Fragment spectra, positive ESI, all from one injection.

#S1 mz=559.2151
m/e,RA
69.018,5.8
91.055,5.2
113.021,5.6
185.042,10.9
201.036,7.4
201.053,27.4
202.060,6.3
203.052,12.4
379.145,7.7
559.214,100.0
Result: Tentative composition C27H36NaO11+. CE 27.5.
Peak assignments: m/z 559.214 precursor; m/z 203.052 C6H12NaO6+; m/z 202.060 C10H11NaO3+•; m/z 201.053 C10H10NaO3+; m/z 201.036 C6H10NaO6+; m/z 185.042 C6H10NaO5+; m/z 113.021 C3H6NaO3+; m/z 91.055 C7H7+

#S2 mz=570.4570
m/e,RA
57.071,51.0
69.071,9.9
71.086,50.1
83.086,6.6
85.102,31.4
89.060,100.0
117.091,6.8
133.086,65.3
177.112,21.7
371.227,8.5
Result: Tentatively CCCCCCCCCCCCCOCCOCCOCCOCCOCCOCCOCCOCCO or a related isomer (C29H60O9, [M+NH4]+). Class: Organooxygen compounds. CE 27.5.
Peak assignments: m/z 371.227 C16H35O9+; m/z 177.112 C8H17O4+; m/z 133.086 C6H13O3+; m/z 117.091 C6H13O2+; m/z 89.060 C4H9O2+; m/z 85.102 C6H13+; m/z 83.086 C6H11+; m/z 71.086 C5H11+; m/z 69.071 C5H9+; m/z 57.071 C4H9+
Candidates for C29H60O9 [M+NH4]+, with the chance of each: 41% CCCCCCCCCCCCCOCCOCCOCCOCCOCCOCCOCCOCCO; 10% CC(C)CCCCCCCCCCOCCOCCOCCOCCOCCOCCOCCOCCO; 49% something else

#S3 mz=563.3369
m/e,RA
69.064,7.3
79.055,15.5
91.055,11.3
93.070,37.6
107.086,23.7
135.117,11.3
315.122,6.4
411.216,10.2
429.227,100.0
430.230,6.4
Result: Tentative composition C35H47O6+. CE 27.5.
Peak assignments: m/z 429.227 C25H33O6+; m/z 411.216 C25H31O5+; m/z 315.122 C18H19O5+; m/z 135.117 C10H15+; m/z 107.086 C8H11+; m/z 93.070 C7H9+; m/z 91.055 C7H7+; m/z 79.055 C6H7+

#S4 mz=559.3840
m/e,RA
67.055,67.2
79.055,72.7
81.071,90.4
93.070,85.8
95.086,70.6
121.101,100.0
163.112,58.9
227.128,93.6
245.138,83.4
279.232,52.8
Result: Tentative composition C30H55O9+. CE 27.5.
Peak assignments: m/z 279.232 C18H31O2+; m/z 245.138 C12H21O5+; m/z 227.128 C12H19O4+; m/z 163.112 C11H15O+; m/z 121.101 C9H13+; m/z 95.086 C7H11+; m/z 93.070 C7H9+; m/z 81.071 C6H9+; m/z 79.055 C6H7+; m/z 67.055 C5H7+

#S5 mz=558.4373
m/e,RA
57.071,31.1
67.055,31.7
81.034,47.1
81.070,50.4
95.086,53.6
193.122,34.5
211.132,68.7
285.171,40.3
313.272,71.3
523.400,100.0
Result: Tentative composition C31H60NO7+. CE 27.5.
Peak assignments: m/z 523.400 C31H55O6+; m/z 285.171 C15H25O5+; m/z 193.122 C12H17O2+; m/z 95.086 C7H11+; m/z 81.070 C6H9+; m/z 81.034 C5H5O+; m/z 67.055 C5H7+; m/z 57.071 C4H9+

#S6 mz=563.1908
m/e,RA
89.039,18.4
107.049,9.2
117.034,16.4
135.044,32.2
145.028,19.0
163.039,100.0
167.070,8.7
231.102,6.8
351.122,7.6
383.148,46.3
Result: Tentative composition C31H31O10+. CE 27.5.
Peak assignments: m/z 383.148 C22H23O6+; m/z 351.122 C21H19O5+; m/z 231.102 C14H15O3+; m/z 167.070 C9H11O3+; m/z 163.039 C9H7O3+; m/z 145.028 C9H5O2+; m/z 135.044 C8H7O2+; m/z 117.034 C8H5O+; m/z 107.049 C7H7O+; m/z 89.039 C7H5+

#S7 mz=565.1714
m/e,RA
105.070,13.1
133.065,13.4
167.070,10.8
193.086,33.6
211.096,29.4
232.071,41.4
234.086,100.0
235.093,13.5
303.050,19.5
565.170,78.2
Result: Ion C25H34NaO11S+, likely [M+Na]+ of C25H34O11S; structure open. CE 27.5.
Peak assignments: m/z 565.170 precursor; m/z 303.050 C15H11O7+; m/z 234.086 C11H15NaO4+•; m/z 232.071 C11H13NaO4+•; m/z 211.096 C11H15O4+; m/z 193.086 C11H13O3+; m/z 167.070 C9H11O3+; m/z 133.065 C9H9O+; m/z 105.070 C8H9+

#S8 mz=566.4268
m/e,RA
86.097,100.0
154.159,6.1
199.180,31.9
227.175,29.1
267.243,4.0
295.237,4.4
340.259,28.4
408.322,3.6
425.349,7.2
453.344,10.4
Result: Tentatively Viscumamide, CCC(C)C1NC(=O)C(CC(C)C)NC(=O)C(C(C)CC)NC(=O)C(CC(C)C)NC(=O)C(CC(C)C)NC1=O or a related isomer (C30H55N5O5, [M+H]+). Class: Carboxylic acids and derivatives. CE 27.5.
Peak assignments: m/z 453.344 C24H45N4O4+; m/z 425.349 C23H45N4O3+; m/z 340.259 C18H34N3O3+; m/z 267.243 C16H31N2O+; m/z 227.175 C12H23N2O2+; m/z 199.180 C11H23N2O+; m/z 154.159 C10H20N+; m/z 86.097 C5H12N+
Candidates for C30H55N5O5 [M+H]+, with the chance of each: 19% CC(C)CC1NC(=O)C(CC(C)C)NC(=O)C(CC(C)C)NC(=O)C(CC(C)C)NC(=O)C(CC(C)C)NC1=O; 13% Viscumamide, CCC(C)C1NC(=O)C(CC(C)C)NC(=O)C(C(C)CC)NC(=O)C(CC(C)C)NC(=O)C(CC(C)C)NC1=O; 7% Clavatustide C, CCC(C)C1NC(=O)C(CC(C)C)NC(=O)C(CC(C)C)NC(=O)C(CC(C)C)NC(=O)C(C(C)CC)NC1=O; 7% Cyclo-(L-Ile-Leu-Leu-Leu-Leu), CCC(C)C1NC(=O)C(CC(C)C)NC(=O)C(CC(C)C)NC(=O)C(CC(C)C)NC(=O)C(CC(C)C)NC1=O; 54% something else

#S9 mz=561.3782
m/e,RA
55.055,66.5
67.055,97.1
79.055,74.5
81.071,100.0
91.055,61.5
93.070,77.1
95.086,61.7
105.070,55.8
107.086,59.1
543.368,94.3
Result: Ion C33H53O7+, likely [M+H]+ of C33H52O7; structure open. CE 27.5.
Peak assignments: m/z 543.368 C33H51O6+; m/z 107.086 C8H11+; m/z 105.070 C8H9+; m/z 95.086 C7H11+; m/z 93.070 C7H9+; m/z 91.055 C7H7+; m/z 81.071 C6H9+; m/z 79.055 C6H7+; m/z 67.055 C5H7+; m/z 55.055 C4H7+

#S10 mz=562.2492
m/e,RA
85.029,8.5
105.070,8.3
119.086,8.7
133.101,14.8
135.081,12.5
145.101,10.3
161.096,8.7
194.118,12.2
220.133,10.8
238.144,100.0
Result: Tentative composition C25H40NO13+. CE 27.5.
Peak assignments: m/z 238.144 C13H20NO3+; m/z 220.133 C13H18NO2+; m/z 194.118 C11H16NO2+; m/z 161.096 C11H13O+; m/z 145.101 C11H13+; m/z 135.081 C9H11O+; m/z 133.101 C10H13+; m/z 119.086 C9H11+; m/z 105.070 C8H9+; m/z 85.029 C4H5O2+

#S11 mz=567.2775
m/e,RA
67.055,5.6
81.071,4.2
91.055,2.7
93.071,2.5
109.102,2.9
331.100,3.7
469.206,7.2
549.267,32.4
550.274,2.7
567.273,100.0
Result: Mass differences fit H2O to 549.267. Fragments with one fitting formula: 109.102 C8H13+, 93.071 C7H9+, 91.055 C7H7+, 81.071 C6H9+. No formula scored well. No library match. CE 27.5.

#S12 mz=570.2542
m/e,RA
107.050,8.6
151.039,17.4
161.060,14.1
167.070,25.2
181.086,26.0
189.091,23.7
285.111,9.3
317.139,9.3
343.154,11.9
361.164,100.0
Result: Tentatively COc1cc(C2Oc3c(OC)cc(CCCO)cc3C2COC2OC(CO)C(O)C(O)C2O)cc(OC)c1O or a related isomer (C27H36O12, [M+NH4]+). Class: 2-arylbenzofuran flavonoids. CE 27.5.
Peak assignments: m/z 361.164 C20H25O6+; m/z 343.154 C20H23O5+; m/z 317.139 C18H21O5+; m/z 189.091 C12H13O2+; m/z 181.086 C10H13O3+; m/z 167.070 C9H11O3+; m/z 161.060 C10H9O2+; m/z 151.039 C8H7O3+; m/z 107.050 C7H7O+
Candidates for C27H36O12 [M+NH4]+, with the chance of each: 29% COc1cc(C2Oc3c(OC)cc(CCCO)cc3C2COC2OC(CO)C(O)C(O)C2O)cc(OC)c1O; 71% something else

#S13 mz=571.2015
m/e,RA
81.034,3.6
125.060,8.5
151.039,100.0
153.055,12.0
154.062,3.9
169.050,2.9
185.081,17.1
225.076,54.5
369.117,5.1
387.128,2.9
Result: Ion C26H35O14+, likely [M+H]+ of C26H34O14; structure open. CE 27.5.
Peak assignments: m/z 369.117 C17H21O9+; m/z 225.076 C11H13O5+; m/z 185.081 C9H13O4+; m/z 153.055 C8H9O3+; m/z 151.039 C8H7O3+; m/z 125.060 C7H9O2+
Candidates for C26H34O14 [M+H]+, with the chance of each: 29% 2''-Methoxy-(S)-oleuropein, CC=C1C(OC2OC(CO)C(O)C(O)C2O)OC=C(C(=O)OC)C1CC(=O)OCC(OC)c1ccc(O)c(O)c1; 3% CC=C1C(OC2OC(CO)C(O)C(O)C2O)OC=C(C(=O)O)C1CC(=O)OCC(OCC)c1ccc(O)c(O)c1; 68% something else

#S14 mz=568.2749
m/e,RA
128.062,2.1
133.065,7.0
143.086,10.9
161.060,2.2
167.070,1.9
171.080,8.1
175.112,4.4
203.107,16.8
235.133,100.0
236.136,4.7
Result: Tentative composition C28H42NO11+. CE 27.5.
Peak assignments: m/z 235.133 C14H19O3+; m/z 203.107 C13H15O2+; m/z 175.112 C12H15O+; m/z 171.080 C12H11O+; m/z 143.086 C11H11+; m/z 133.065 C9H9O+

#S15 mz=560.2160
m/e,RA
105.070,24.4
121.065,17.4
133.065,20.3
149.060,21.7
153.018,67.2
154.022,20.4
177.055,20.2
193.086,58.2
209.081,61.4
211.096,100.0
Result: Fragments with one fitting formula: 121.065 C8H9O+, 105.070 C8H9+. Candidate ion formulas, none certain: C25H38NO11S+ 0.24. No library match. CE 27.5.

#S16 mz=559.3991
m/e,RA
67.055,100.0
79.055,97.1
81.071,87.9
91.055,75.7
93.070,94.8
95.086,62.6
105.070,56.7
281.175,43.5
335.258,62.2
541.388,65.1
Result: Tentative composition C34H55O6+. CE 27.5.
Peak assignments: m/z 541.388 C34H53O5+; m/z 335.258 C21H35O3+; m/z 281.175 C16H25O4+; m/z 105.070 C8H9+; m/z 95.086 C7H11+; m/z 93.070 C7H9+; m/z 91.055 C7H7+; m/z 81.071 C6H9+; m/z 79.055 C6H7+; m/z 67.055 C5H7+

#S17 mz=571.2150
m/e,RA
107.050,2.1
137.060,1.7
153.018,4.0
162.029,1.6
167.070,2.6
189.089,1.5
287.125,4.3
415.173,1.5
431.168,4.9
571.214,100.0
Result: Fragments with one fitting formula: 107.050 C7H7O+. No formula scored well. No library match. CE 27.5.

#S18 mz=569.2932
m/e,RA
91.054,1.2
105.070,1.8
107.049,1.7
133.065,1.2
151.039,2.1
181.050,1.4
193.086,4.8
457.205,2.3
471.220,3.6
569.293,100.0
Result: Fragments with one fitting formula: 107.049 C7H7O+, 105.070 C8H9+, 91.054 C7H7+. No formula scored well. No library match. CE 27.5.

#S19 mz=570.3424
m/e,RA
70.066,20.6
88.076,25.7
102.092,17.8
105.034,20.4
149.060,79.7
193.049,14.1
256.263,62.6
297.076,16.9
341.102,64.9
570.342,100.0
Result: Candidate ion formulas, none certain: C33H48NO7+ 0.79. Assuming C33H48NO7+: main product ions: 341.102 C19H17O6+, 297.076 C17H13O5+, 256.263 C16H34NO+, 193.049 C10H9O4+, 149.060 C9H9O2+, 105.034 C7H5O+, 102.092 C5H12NO+, 88.076 C4H10NO+, 70.066 C4H8N+. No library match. CE 27.5.

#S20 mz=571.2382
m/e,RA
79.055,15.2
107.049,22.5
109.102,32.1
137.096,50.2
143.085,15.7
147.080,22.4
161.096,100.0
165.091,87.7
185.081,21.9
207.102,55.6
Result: Ion C27H39O13+, likely [M+H]+ of C27H38O13; structure open. Class: Saccharolipids. CE 27.5.
Peak assignments: m/z 207.102 C12H15O3+; m/z 185.081 C9H13O4+; m/z 165.091 C10H13O2+; m/z 161.096 C11H13O+; m/z 147.080 C10H11O+; m/z 143.085 C11H11+; m/z 137.096 C9H13O+; m/z 109.102 C8H13+; m/z 107.049 C7H7O+; m/z 79.055 C6H7+

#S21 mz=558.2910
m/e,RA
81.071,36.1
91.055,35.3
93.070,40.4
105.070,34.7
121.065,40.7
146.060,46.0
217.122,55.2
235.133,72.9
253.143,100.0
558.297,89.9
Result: Candidate ion formulas, none certain: C27H44NO11+ 0.81. Assuming C27H44NO11+: fragment formulas: 253.143 C14H21O4+, 235.133 C14H19O3+, 217.122 C14H17O2+, 121.065 C8H9O+, 105.070 C8H9+, 93.070 C7H9+, 91.055 C7H7+, 81.071 C6H9+. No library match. CE 27.5.

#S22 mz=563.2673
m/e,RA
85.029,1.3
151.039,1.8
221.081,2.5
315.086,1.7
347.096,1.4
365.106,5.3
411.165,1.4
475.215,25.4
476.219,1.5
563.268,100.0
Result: Fragments with one fitting formula: 85.029 C4H5O2+. No formula scored well. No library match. CE 27.5.

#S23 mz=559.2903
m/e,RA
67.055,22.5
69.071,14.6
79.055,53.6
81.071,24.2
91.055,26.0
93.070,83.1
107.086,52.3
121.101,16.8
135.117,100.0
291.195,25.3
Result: Tentative composition C31H43O9+. CE 27.5.
Peak assignments: m/z 291.195 C18H27O3+; m/z 135.117 C10H15+; m/z 121.101 C9H13+; m/z 107.086 C8H11+; m/z 93.070 C7H9+; m/z 91.055 C7H7+; m/z 81.071 C6H9+; m/z 79.055 C6H7+; m/z 69.071 C5H9+; m/z 67.055 C5H7+

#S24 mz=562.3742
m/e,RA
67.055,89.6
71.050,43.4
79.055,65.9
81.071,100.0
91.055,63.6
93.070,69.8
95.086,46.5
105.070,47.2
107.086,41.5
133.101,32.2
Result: Tentative composition C32H52NO7+. CE 27.5.
Peak assignments: m/z 133.101 C10H13+; m/z 107.086 C8H11+; m/z 105.070 C8H9+; m/z 95.086 C7H11+; m/z 93.070 C7H9+; m/z 91.055 C7H7+; m/z 81.071 C6H9+; m/z 79.055 C6H7+; m/z 71.050 C4H7O+; m/z 67.055 C5H7+

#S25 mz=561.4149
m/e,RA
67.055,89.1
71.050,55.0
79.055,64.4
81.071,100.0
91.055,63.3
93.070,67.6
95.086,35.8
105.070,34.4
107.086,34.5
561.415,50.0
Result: Tentative composition C34H57O6+. CE 27.5.
Peak assignments: m/z 561.415 precursor; m/z 107.086 C8H11+; m/z 105.070 C8H9+; m/z 95.086 C7H11+; m/z 93.070 C7H9+; m/z 91.055 C7H7+; m/z 81.071 C6H9+; m/z 79.055 C6H7+; m/z 71.050 C4H7O+; m/z 67.055 C5H7+

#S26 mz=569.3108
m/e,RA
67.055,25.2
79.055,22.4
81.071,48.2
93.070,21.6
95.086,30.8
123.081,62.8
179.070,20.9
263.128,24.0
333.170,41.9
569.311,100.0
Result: Tentative composition C33H45O8+. CE 27.5.
Peak assignments: m/z 569.311 precursor; m/z 333.170 C19H25O5+; m/z 263.128 C15H19O4+; m/z 179.070 C10H11O3+; m/z 123.081 C8H11O+; m/z 95.086 C7H11+; m/z 93.070 C7H9+; m/z 81.071 C6H9+; m/z 79.055 C6H7+; m/z 67.055 C5H7+

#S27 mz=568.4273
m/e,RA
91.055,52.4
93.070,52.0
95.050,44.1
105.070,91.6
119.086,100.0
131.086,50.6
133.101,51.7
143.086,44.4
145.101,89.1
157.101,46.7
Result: Fragments with one fitting formula: 157.101 C12H13+, 145.101 C11H13+, 143.086 C11H11+, 133.101 C10H13+, 131.086 C10H11+, 119.086 C9H11+, 105.070 C8H9+, 95.050 C6H7O+, 93.070 C7H9+, 91.055 C7H7+. Candidate ion formulas, none certain: C36H59NO2P+ 0.09. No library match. CE 27.5.

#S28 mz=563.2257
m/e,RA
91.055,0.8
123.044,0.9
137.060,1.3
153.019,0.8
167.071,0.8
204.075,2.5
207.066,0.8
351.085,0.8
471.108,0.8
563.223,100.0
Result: Fragments with one fitting formula: 137.060 C8H9O2+, 123.044 C7H7O2+, 91.055 C7H7+. Candidate ion formulas, none certain: C30H36NaO9+ 0.22. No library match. CE 27.5.

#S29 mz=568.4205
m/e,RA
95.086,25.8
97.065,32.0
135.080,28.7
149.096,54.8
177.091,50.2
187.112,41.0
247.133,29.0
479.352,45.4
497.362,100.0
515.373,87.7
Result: Tentative composition C32H58NO7+. CE 27.5.
Peak assignments: m/z 515.373 C32H51O5+; m/z 497.362 C32H49O4+; m/z 479.352 C32H47O3+; m/z 247.133 C15H19O3+; m/z 187.112 C13H15O+; m/z 177.091 C11H13O2+; m/z 149.096 C10H13O+; m/z 135.080 C9H11O+; m/z 97.065 C6H9O+; m/z 95.086 C7H11+

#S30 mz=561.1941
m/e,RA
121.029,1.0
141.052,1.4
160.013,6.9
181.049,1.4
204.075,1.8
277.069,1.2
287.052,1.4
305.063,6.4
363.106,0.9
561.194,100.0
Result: Likely COc1cc(CCCO)ccc1OC(CO)COC1OC(COC(=O)c2ccc(O)cc2)C(O)C(O)C1O or a close isomer (C26H34O12, [M+Na]+). CE 27.5.
Peak assignments: m/z 561.194 precursor; m/z 363.106 C16H20NaO8+; m/z 305.063 C13H14NaO7+; m/z 287.052 C13H12NaO6+; m/z 277.069 C12H14NaO6+; m/z 204.075 C10H13NaO3+•; m/z 181.049 C9H9O4+; m/z 160.013 C7H5NaO3+•; m/z 141.052 C5H10NaO3+; m/z 121.029 C7H5O2+
Candidates for C26H34O12 [M+Na]+, with the chance of each: 81% COc1cc(CCCO)ccc1OC(CO)COC1OC(COC(=O)c2ccc(O)cc2)C(O)C(O)C1O; 19% something else

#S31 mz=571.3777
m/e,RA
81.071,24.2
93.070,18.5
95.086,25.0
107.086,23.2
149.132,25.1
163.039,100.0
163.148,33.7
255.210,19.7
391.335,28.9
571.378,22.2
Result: Candidate ion formulas, none certain: C38H51O4+ 0.81. If right, neutral C38H50O4, [M+H]+. Assuming C38H51O4+: fragments: 391.335 C29H43+, 255.210 C19H27+, 163.148 C12H19+, 163.039 C9H7O3+, 149.132 C11H17+, 107.086 C8H11+, 95.086 C7H11+, 93.070 C7H9+, 81.071 C6H9+. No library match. CE 27.5.

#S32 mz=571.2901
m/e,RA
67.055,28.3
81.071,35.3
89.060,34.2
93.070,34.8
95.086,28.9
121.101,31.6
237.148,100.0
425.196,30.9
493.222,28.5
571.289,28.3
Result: Tentative composition C32H43O9+. CE 27.5.
Peak assignments: m/z 571.289 precursor; m/z 493.222 C29H33O7+; m/z 425.196 C25H29O6+; m/z 237.148 C14H21O3+; m/z 121.101 C9H13+; m/z 95.086 C7H11+; m/z 93.070 C7H9+; m/z 81.071 C6H9+; m/z 67.055 C5H7+

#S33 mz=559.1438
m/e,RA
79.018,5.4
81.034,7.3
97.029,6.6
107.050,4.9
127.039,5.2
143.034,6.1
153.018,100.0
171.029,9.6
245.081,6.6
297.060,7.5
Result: Tentative composition C27H27O13+. Class: Stilbenes. CE 27.5.
Peak assignments: m/z 297.060 C13H13O8+; m/z 245.081 C14H13O4+; m/z 171.029 C7H7O5+; m/z 153.018 C7H5O4+; m/z 143.034 C6H7O4+; m/z 127.039 C6H7O3+; m/z 107.050 C7H7O+; m/z 97.029 C5H5O2+; m/z 81.034 C5H5O+; m/z 79.018 C5H3O+

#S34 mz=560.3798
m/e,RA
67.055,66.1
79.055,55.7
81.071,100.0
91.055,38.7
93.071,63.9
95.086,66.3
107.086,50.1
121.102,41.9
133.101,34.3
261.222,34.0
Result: Fragments with one fitting formula: 133.101 C10H13+, 121.102 C9H13+, 107.086 C8H11+, 95.086 C7H11+, 93.071 C7H9+, 91.055 C7H7+, 79.055 C6H7+. No formula scored well. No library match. CE 27.5.

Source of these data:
Organism listed for the study: Callistemon rigidus
MS platform: Q Exactive
Title: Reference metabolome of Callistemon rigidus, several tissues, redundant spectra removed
